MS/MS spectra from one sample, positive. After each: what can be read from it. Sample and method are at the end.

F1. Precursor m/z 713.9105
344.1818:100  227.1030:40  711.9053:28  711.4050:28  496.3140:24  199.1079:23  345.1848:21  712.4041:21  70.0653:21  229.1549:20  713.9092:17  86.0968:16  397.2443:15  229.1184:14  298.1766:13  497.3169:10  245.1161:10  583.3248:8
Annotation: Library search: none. No confident formula. By mass alone: 86.0968 C5H12N+, 70.0653 C4H8N+. Often a marker: 86.0968 (leucine or isoleucine immonium), 70.0653 (proline immonium); isomers are possible. Retention time: 7.1 min.

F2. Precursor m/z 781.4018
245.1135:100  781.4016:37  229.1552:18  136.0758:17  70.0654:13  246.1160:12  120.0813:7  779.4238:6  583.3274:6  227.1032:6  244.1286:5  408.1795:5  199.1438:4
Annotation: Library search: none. No confident formula. By mass alone: 70.0654 C4H8N+. Retention time: 7.1 min.

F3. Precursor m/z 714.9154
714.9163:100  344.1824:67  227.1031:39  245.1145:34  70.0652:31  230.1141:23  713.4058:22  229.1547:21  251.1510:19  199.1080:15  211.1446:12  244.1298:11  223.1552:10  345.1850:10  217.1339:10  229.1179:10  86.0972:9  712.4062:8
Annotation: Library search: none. No confident formula. By mass alone: 86.0972 C5H12N+, 70.0652 C4H8N+. Often a marker: 70.0652 (proline immonium); isomers are possible. Retention time: 7.2 min.

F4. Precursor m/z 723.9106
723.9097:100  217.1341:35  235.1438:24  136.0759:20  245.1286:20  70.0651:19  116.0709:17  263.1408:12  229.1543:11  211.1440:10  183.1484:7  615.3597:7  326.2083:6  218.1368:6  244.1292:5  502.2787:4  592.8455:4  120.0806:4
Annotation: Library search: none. No confident formula. By mass alone: 116.0709 C5H10NO2+, 70.0651 C4H8N+. Often a marker: 70.0651 (proline immonium); isomers are possible. Retention time: 7.2 min.

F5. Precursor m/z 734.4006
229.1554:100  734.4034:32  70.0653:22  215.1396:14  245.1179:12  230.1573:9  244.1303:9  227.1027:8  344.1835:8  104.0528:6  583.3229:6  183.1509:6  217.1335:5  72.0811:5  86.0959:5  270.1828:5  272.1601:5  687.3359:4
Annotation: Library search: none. No confident formula. By mass alone: 72.0811 C4H10N+, 70.0653 C4H8N+. Often a marker: 70.0653 (proline immonium); isomers are possible. Retention time: 7.2 min.

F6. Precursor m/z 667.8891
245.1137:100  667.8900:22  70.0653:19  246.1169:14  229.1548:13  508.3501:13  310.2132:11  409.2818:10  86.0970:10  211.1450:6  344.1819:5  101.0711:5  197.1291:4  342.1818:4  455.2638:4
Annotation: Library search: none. No confident formula. By mass alone: 86.0970 C5H12N+, 70.0653 C4H8N+. Often a marker: 70.0653 (proline immonium); isomers are possible. Retention time: 7.3 min.

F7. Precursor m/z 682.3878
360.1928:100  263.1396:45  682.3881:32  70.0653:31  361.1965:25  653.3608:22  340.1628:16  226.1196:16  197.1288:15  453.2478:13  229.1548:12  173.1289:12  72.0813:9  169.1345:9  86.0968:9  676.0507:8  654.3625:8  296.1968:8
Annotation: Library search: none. No confident formula. By mass alone: 169.1345 C9H17N2O+, 86.0968 C5H12N+, 72.0813 C4H10N+, 70.0653 C4H8N+. Often a marker: 70.0653 (proline immonium); isomers are possible. Retention time: 7.3 min.

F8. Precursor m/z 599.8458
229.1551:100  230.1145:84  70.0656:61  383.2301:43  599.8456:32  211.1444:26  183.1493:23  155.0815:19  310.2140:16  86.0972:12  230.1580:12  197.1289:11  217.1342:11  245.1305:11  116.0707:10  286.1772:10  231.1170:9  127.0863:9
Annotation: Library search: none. No confident formula. By mass alone: 116.0707 C5H10NO2+, 86.0972 C5H12N+, 70.0656 C4H8N+. Often a marker: 70.0656 (proline immonium); isomers are possible. Retention time: 7.3 min.

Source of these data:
Acquired on: impact
Run details: treatment: untreated control; run type: medium control; medium: LB
Project: Burkholderia trimethoprim LB
